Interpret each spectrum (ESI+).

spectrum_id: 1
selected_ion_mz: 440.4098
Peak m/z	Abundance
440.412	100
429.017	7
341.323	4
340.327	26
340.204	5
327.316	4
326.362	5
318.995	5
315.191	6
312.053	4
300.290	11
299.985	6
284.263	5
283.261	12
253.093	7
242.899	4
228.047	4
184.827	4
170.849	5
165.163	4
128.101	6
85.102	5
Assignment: Unknown. RT 329 s.

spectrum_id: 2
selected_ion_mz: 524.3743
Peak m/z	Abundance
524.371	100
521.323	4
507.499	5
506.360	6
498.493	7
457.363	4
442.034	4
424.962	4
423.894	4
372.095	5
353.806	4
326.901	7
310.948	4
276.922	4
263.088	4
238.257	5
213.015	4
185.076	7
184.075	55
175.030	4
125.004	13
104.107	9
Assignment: Ion formula C26H55NO7P+; adduct and structure open. Likely class: Glycerophospholipids. This scan alone may not settle the call. RT 331 s.
Fragment ions: 524.371 C26H55NO7P+ precursor | 506.360 C26H53NO6P+ (H2O lost) | 213.015 C5H10O7P+ | 184.075 C12H10NO+ | 104.107 C5H14NO+

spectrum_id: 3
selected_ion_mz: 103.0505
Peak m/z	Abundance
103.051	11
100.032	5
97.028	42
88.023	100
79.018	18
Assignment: Tentative composition C3H7N2O2+. Some main peaks are unassigned, so the spectrum may be mixed. RT 333 s.

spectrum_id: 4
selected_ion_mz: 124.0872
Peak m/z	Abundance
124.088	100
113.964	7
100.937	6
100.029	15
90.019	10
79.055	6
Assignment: Tentative composition C6H10N3+. This scan alone may not settle the call. RT 334 s.

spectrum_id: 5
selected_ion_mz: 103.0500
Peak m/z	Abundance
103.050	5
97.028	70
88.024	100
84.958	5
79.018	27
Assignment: Tentative composition C3H7N2O2+. This scan alone may not settle the call. Some main peaks are unassigned, so the spectrum may be mixed. RT 338 s.

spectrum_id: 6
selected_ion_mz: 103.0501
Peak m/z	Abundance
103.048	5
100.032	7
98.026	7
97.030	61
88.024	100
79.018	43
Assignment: Tentative composition C3H7N2O2+. This scan alone may not settle the call. Some main peaks are unassigned, so the spectrum may be mixed. RT 340 s.

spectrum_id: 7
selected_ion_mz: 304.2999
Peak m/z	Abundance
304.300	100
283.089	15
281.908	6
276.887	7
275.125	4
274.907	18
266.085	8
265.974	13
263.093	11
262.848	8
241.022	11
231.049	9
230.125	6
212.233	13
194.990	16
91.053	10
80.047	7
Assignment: Tentative composition C21H38N+. This scan alone may not settle the call. RT 342 s.

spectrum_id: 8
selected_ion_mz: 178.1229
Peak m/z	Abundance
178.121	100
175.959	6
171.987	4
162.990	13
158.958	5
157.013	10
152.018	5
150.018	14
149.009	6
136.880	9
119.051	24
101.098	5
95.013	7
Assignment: Tentative composition C11H16NO+. This scan alone may not settle the call. RT 344 s.

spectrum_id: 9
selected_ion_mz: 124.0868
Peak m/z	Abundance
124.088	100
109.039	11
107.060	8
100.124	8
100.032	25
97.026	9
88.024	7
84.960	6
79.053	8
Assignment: Likely formula C6H9N3 ([M+H]+, ion C6H10N3+). RT 345 s.

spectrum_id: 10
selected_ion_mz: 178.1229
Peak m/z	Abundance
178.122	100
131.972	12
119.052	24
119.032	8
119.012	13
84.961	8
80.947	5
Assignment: Tentative composition C11H16NO+. This scan alone may not settle the call. RT 346 s.

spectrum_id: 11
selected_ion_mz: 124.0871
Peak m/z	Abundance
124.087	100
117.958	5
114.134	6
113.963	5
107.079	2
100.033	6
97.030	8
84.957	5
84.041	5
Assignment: Tentative composition C6H10N3+. This scan alone may not settle the call. RT 347 s.

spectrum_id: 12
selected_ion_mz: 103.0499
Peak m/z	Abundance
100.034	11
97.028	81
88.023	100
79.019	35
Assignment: Tentative composition C3H7N2O2+. This scan alone may not settle the call. Some main peaks are unassigned, so the spectrum may be mixed. RT 348 s.

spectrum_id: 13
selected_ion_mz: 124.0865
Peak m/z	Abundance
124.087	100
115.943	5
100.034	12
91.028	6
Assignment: Likely formula C6H9N3 ([M+H]+, ion C6H10N3+). RT 348 s.

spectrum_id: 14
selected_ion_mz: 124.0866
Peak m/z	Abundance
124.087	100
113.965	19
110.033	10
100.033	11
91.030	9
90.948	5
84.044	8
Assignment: Tentative composition C6H10N3+. This scan alone may not settle the call. RT 350 s.

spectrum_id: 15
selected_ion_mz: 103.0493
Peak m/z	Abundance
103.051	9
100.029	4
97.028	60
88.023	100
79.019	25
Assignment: Tentative composition C3H7N2O2+. This scan alone may not settle the call. Some main peaks are unassigned, so the spectrum may be mixed. RT 350 s.

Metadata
Source: Mus musculus
Mass spectrometer: maXis
Health: autism spectrum disorder model
Project: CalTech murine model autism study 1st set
